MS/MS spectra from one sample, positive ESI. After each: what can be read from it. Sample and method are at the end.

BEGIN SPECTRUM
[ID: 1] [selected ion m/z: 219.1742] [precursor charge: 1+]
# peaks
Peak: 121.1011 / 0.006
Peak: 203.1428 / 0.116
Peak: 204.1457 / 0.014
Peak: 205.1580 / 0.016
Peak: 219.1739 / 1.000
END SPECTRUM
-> Ion C15H23O+, likely [M+H]+ of C15H22O; structure open. Eluted at 3197 s.
Possible structures for C15H22O [M+H]+ (probability): 2,2,3,4,5,6,7-heptamethyl-4H-1-benzofuran, CC1=C2OC(C)(C)C(C)=C2C(C)C(C)=C1C: 0.28; C=C(C)C1(CCC=C=O)CCC(C)=CC1C: 0.08; 2-[1-methyl-2,4-bis(prop-1-en-2-yl)cyclohexyl]ethenone, C=C(C)C1CCC(C)(C=C=O)C(C(=C)C)C1: 0.07; other: 0.57

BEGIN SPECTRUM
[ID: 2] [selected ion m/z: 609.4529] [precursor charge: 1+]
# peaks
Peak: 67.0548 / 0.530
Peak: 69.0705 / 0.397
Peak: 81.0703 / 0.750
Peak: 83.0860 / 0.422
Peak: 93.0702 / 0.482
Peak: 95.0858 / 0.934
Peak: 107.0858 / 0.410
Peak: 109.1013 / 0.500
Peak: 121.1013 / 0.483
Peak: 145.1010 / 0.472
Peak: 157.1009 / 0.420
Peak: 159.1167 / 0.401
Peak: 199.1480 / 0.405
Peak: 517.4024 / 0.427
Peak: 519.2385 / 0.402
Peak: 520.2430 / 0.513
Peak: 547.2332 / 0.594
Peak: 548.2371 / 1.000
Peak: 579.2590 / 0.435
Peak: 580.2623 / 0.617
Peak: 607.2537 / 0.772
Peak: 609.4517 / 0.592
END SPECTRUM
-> The ion is C39H61O5+. Eluted at 3188 s.

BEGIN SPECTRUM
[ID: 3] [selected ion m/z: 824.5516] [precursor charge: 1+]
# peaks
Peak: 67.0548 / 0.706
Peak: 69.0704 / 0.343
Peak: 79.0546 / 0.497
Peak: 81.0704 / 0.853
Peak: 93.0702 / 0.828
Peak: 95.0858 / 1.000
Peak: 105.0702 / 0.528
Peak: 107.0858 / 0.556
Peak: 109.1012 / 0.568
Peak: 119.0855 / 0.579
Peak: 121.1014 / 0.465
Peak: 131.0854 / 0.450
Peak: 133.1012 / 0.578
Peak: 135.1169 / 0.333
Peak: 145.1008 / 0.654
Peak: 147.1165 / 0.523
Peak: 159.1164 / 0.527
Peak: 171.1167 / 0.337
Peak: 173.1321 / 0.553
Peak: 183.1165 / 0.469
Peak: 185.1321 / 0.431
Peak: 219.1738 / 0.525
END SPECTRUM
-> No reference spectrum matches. No confident formula. Small ions: 145.1008 C11H13+, 95.0858 C7H11+, 93.0702 C7H9+, 81.0704 C6H9+, 67.0548 C5H7+. Eluted at 3189 s.

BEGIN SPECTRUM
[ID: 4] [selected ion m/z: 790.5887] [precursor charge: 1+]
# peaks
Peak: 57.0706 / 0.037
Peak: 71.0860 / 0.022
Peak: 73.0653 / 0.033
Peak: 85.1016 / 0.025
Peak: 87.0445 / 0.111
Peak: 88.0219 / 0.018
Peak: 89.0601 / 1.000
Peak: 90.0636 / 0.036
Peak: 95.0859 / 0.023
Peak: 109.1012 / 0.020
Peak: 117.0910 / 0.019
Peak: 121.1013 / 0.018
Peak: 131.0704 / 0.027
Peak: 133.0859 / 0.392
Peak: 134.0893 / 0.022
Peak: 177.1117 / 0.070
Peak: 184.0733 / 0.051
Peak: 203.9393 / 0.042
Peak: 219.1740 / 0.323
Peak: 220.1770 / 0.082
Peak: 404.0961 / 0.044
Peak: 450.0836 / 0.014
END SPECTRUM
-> Best ion formula, uncertain: C39H84NO14+. Eluted at 3193 s.
Possible structures for C39H80O14 [M+NH4]+ (probability): CCCCCCCCCCCCCOCCOCCOCCOCCOCCOCCOCCOCCOCCOCCOCCOCCOCCO: 0.47; other: 0.53

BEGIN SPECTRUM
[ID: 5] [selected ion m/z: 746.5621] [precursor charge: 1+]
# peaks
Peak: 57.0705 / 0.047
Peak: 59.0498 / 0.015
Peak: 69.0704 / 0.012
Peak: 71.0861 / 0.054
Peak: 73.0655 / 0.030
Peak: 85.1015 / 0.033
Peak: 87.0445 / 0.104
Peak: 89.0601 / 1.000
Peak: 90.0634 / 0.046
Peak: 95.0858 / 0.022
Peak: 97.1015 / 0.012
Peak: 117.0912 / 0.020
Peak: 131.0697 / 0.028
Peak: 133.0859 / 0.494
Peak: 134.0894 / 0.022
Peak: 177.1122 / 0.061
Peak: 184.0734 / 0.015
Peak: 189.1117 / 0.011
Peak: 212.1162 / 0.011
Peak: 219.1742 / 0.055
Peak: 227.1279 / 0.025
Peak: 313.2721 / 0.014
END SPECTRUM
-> [M+NH4]+ of C37H76O13; a weak lead is CCCCCCCCCCCCCOCCOCCOCCOCCOCCOCCOCCOCCOCCOCCOCCOCCO or something close to it. Eluted at 3195 s.
Possible structures for C37H76O13 [M+NH4]+ (probability): CCCCCCCCCCCCCOCCOCCOCCOCCOCCOCCOCCOCCOCCOCCOCCOCCO: 0.28; CC(C)CCCCCCCCCCOCCOCCOCCOCCOCCOCCOCCOCCOCCOCCOCCOCCO: 0.04; other: 0.68

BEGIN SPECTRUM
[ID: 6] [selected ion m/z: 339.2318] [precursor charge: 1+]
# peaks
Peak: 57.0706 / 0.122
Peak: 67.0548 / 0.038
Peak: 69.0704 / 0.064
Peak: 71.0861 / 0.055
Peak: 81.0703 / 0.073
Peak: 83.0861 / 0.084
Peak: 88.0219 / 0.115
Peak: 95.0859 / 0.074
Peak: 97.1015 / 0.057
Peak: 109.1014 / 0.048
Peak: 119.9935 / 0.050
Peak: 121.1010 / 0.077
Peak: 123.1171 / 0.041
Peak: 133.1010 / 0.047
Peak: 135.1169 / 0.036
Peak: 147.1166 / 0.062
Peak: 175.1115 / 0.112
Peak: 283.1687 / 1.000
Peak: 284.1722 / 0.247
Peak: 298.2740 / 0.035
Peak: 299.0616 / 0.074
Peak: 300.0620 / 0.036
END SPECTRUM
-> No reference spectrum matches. Formula candidates: C23H31O2+ (69% of fragment height). Mass differences fit C4H8 to 283.1687. Small ions: 121.1010 C9H13+, 95.0859 C7H11+, 83.0861 C6H11+, 81.0703 C6H9+, 69.0704 C5H9+. Eluted at 3187 s.

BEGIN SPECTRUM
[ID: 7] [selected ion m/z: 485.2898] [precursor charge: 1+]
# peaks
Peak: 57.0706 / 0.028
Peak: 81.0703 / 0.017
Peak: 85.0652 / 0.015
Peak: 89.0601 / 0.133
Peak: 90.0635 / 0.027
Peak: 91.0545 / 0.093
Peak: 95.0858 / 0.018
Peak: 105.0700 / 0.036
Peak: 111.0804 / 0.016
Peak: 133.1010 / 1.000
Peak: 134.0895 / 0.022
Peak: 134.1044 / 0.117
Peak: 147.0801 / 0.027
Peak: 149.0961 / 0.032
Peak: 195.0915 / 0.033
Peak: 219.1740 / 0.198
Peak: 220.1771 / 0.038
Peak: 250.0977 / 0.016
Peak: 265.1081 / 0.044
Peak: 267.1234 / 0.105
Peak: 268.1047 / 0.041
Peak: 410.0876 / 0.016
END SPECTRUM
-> [M+H]+ of C29H40O6; a weak lead is CCCc1ccc(C2OC(C(O)CO)C3OC(c4ccc(CCC)cc4)OC(CCC)C3O2)cc1 or something close to it. This ion alone may not settle the call. Eluted at 3192 s.

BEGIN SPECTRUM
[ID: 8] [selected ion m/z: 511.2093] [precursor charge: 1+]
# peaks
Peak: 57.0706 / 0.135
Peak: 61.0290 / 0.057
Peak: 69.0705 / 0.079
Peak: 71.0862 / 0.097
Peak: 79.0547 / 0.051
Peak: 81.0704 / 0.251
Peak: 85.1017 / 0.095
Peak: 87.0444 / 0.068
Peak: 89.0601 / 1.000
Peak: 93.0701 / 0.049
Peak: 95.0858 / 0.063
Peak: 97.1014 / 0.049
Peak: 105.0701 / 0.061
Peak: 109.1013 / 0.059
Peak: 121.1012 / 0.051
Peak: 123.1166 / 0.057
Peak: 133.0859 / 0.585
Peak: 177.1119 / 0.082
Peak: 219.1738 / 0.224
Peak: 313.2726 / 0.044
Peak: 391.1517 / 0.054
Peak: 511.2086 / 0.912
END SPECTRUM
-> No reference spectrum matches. Formula candidates: C25H36O9P+ (76% of fragment height). The first would be C25H35O9P as [M+H]+. Small ions: 133.0859 C6H13O3+, 89.0601 C4H9O2+, 87.0444 C4H7O2+, 85.1017 C6H13+, 81.0704 C6H9+. Eluted at 3186 s.

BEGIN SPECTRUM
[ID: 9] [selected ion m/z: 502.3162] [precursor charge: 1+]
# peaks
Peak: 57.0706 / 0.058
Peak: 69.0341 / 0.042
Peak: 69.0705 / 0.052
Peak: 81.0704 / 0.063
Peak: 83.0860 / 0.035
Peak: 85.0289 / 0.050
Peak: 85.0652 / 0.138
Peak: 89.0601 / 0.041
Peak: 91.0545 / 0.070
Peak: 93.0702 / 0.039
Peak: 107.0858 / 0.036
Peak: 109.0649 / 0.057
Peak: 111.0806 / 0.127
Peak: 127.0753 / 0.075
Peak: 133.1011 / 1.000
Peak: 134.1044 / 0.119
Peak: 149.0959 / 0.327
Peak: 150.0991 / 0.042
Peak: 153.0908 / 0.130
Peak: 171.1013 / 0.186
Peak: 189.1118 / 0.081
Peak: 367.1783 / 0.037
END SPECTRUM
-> Likely CCCc1ccc(C2OC(C(O)CO)C3OC(c4ccc(CCC)cc4)OC(CCC)C3O2)cc1 (C29H40O6, [M+NH4]+). Class: Benzene and substituted derivatives. Eluted at 3196 s.
Possible structures for C29H40O6 [M+NH4]+ (probability): CCCc1ccc(C2OC(C(O)CO)C3OC(c4ccc(CCC)cc4)OC(CCC)C3O2)cc1: 0.81; other: 0.19

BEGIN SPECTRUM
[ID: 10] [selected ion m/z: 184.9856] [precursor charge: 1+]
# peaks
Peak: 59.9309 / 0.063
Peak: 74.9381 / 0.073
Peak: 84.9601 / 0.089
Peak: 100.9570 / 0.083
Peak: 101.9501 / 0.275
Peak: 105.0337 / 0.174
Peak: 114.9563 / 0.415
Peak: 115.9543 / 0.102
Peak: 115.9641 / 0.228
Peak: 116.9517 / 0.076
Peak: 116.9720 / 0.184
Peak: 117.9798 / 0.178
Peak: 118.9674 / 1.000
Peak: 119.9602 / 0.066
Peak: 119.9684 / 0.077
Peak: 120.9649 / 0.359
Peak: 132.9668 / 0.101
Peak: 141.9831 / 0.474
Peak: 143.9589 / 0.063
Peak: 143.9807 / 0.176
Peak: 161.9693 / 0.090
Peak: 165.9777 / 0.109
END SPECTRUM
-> Likely inorganic or metal-containing ion. Eluted at 3188 s.

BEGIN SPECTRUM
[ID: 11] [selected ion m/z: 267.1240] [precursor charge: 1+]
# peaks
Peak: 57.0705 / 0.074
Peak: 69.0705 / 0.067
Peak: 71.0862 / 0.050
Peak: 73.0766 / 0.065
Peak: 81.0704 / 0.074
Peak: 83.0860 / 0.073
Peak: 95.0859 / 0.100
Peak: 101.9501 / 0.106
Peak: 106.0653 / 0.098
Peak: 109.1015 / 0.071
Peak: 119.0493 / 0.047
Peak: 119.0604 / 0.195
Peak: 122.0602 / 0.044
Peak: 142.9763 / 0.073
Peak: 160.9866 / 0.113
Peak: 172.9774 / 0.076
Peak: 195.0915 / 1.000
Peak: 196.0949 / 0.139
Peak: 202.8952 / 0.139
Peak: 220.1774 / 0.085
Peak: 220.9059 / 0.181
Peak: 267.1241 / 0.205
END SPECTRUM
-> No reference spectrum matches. Formula candidates: C15H15N4O+ (49% of fragment height). The first would be C15H14N4O as [M+H]+. Small ions: 119.0604 C7H7N2+, 106.0653 C7H8N+, 95.0859 C7H11+, 83.0860 C6H11+, 81.0704 C6H9+. Eluted at 3194 s.

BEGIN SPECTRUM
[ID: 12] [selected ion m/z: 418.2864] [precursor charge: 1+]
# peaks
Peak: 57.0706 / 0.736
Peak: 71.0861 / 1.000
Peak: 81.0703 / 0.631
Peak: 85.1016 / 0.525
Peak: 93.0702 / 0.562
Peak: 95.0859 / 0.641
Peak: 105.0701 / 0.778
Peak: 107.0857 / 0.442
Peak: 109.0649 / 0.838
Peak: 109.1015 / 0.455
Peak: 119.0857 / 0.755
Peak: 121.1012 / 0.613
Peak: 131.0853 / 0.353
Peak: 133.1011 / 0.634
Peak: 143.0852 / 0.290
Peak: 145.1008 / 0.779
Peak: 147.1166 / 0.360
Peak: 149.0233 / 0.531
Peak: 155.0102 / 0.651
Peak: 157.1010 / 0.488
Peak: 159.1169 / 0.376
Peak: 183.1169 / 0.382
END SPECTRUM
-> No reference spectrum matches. No confident formula. Small ions: 145.1008 C11H13+, 119.0857 C9H11+, 109.0649 C7H9O+, 105.0701 C8H9+, 95.0859 C7H11+. Eluted at 3182 s.

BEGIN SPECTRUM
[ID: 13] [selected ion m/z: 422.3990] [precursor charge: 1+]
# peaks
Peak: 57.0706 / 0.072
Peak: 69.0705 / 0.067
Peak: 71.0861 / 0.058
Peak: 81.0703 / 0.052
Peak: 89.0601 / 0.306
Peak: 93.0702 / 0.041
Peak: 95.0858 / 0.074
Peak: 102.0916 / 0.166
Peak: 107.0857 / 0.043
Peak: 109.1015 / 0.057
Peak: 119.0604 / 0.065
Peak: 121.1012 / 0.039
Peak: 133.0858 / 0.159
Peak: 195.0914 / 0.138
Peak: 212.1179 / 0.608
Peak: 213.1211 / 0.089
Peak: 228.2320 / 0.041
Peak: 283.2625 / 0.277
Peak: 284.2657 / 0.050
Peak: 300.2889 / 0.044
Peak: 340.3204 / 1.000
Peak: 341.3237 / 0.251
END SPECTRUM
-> Best ion formula, uncertain: C27H52NO2+. Eluted at 3197 s.

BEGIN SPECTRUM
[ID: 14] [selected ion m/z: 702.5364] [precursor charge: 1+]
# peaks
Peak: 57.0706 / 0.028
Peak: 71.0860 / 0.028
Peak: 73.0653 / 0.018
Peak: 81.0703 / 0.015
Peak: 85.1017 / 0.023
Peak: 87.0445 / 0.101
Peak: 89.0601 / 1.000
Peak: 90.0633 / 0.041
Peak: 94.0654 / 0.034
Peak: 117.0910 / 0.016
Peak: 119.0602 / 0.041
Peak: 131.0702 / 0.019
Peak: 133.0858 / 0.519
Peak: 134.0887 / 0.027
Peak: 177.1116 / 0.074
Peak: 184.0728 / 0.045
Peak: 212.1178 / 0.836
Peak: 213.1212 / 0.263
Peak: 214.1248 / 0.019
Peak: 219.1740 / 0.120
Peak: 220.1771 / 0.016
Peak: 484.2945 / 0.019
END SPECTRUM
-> Ion C35H76NO12+, likely [M+NH4]+ of C35H72O12; structure open. Eluted at 3189 s.
Possible structures for C35H72O12 [M+NH4]+ (probability): CCCCCCCCCCCCCOCCOCCOCCOCCOCCOCCOCCOCCOCCOCCOCCO: 0.14; other: 0.86

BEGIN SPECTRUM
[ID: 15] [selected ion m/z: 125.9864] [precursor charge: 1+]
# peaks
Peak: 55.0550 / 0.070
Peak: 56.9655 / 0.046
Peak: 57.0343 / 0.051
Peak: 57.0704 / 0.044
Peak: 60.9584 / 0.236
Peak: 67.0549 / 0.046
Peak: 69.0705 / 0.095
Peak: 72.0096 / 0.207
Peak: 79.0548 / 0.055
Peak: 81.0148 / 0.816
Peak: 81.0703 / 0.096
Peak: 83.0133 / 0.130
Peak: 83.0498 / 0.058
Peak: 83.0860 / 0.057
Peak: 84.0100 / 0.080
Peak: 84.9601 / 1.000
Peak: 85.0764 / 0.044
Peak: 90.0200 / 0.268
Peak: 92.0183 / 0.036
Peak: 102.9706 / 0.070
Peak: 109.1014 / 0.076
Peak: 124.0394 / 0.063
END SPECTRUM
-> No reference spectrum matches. No confident formula. Eluted at 3181 s.

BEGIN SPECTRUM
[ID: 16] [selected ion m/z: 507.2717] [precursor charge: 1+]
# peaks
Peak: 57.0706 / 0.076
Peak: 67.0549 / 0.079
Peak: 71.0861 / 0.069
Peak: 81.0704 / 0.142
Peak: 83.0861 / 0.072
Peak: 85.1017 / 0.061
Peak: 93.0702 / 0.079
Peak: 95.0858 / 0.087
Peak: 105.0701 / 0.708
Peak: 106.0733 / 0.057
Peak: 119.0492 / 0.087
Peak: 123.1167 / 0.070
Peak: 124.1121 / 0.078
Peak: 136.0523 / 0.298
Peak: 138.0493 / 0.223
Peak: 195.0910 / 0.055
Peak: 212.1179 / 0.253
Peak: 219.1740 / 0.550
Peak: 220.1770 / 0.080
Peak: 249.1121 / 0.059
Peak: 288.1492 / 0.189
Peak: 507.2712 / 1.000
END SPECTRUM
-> Likely CCCc1ccc(C2OC(C(O)CO)C3OC(c4ccc(CCC)cc4)OC(CCC)C3O2)cc1 (C29H40O6, [M+Na]+). This ion alone may not settle the call. Eluted at 3195 s.

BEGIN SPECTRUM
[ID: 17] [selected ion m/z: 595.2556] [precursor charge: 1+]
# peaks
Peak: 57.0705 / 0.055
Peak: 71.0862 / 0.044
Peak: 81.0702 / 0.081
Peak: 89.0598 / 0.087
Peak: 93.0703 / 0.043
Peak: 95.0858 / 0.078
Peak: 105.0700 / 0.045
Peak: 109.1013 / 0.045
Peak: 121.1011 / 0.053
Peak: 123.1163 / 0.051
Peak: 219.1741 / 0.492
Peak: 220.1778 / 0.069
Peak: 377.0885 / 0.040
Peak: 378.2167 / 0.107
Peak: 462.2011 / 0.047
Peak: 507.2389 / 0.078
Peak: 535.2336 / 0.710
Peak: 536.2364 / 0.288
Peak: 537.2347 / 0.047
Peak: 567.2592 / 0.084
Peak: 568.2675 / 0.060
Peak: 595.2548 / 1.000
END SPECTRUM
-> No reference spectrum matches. No confident formula. Small ions: 121.1011 C9H13+, 109.1013 C8H13+, 95.0858 C7H11+, 89.0598 C4H9O2+, 81.0702 C6H9+. Eluted at 3183 s.

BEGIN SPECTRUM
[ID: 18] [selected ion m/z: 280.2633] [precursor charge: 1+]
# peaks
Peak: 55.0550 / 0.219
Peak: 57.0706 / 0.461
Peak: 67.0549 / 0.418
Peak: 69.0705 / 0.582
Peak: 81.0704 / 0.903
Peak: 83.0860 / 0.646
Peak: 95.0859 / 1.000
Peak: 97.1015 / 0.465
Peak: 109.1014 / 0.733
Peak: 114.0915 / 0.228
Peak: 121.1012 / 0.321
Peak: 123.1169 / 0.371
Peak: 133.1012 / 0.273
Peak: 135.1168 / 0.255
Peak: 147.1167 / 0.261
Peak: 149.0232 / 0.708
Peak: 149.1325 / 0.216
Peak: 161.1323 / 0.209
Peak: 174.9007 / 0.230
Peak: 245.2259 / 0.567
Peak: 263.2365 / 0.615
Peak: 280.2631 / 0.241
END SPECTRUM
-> A weak lead: FA 18:2 amide, C18H33NO, [M+H]+. Eluted at 3188 s.

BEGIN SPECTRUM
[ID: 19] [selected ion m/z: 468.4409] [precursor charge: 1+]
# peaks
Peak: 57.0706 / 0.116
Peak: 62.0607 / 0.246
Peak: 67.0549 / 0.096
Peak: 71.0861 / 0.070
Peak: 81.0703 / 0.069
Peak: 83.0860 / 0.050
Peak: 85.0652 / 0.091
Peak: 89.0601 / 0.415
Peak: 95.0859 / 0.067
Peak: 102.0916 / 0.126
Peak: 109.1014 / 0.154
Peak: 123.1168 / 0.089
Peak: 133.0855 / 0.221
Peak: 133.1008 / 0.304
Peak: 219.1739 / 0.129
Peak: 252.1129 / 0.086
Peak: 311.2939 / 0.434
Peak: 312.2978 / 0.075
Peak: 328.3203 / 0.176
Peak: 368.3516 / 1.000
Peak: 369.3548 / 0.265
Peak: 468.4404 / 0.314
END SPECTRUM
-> [M+H]+ of C29H57NO3; a weak lead is CCCCCCCCCCCCCCCCCC(=O)OCCN1C(C)(C)CC(O)CC1(C)C or something close to it. Eluted at 3196 s.
Possible structures for C29H57NO3 [M+H]+ (probability): CCCCCCCCCCCCCCCCCC(=O)OCCN1C(C)(C)CC(O)CC1(C)C: 0.39; other: 0.61

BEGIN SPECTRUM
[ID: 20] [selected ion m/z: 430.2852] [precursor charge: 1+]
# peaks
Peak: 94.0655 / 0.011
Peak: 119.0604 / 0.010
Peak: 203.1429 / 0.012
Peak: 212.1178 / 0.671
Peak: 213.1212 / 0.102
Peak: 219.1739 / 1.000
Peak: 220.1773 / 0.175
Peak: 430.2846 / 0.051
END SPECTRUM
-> Best ion formula, uncertain: C28H36N3O+. Eluted at 3183 s.
Possible structures for C28H35N3O [M+H]+ (probability): CC(C)(C)c1cc(CNC(=Nc2ccccc2)Nc2ccccc2)cc(C(C)(C)C)c1O (in silico): 0.13; other: 0.87

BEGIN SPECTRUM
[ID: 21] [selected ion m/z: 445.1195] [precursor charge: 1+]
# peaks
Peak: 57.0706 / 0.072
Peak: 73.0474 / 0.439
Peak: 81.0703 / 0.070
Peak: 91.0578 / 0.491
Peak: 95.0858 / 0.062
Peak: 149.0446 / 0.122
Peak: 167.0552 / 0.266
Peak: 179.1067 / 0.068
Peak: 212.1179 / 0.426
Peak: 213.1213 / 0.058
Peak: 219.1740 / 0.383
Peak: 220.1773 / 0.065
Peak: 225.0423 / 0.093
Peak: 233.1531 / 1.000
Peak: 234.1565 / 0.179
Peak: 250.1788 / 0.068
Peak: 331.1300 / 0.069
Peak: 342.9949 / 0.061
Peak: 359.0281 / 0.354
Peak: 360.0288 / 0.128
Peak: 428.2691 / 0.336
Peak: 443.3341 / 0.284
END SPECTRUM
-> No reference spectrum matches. No confident formula. Small ions: 149.0446 C5H9O5+, 95.0858 C7H11+, 81.0703 C6H9+. Eluted at 3194 s.

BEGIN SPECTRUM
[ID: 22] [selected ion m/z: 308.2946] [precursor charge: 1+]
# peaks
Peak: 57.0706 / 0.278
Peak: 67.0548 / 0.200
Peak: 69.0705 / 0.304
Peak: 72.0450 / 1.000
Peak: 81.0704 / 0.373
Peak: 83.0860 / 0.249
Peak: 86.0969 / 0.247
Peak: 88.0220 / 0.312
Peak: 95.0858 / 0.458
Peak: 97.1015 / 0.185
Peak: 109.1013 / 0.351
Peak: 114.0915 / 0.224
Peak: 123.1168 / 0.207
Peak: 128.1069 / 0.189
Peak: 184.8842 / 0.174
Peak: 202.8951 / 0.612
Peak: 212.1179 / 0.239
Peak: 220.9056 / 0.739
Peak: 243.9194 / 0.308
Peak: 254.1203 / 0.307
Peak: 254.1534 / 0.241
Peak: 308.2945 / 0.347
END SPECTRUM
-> A weak lead: FA 18:2 amide of dimethylamine, C20H37NO, [M+H]+. Eluted at 3193 s.

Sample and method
Organism: Nelumbo nucifera
MS platform: Q Exactive
Study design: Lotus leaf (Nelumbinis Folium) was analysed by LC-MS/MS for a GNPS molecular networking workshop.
This injection: method: Q Exactive; material: leaf
Dataset: Workshop molecular network
Repository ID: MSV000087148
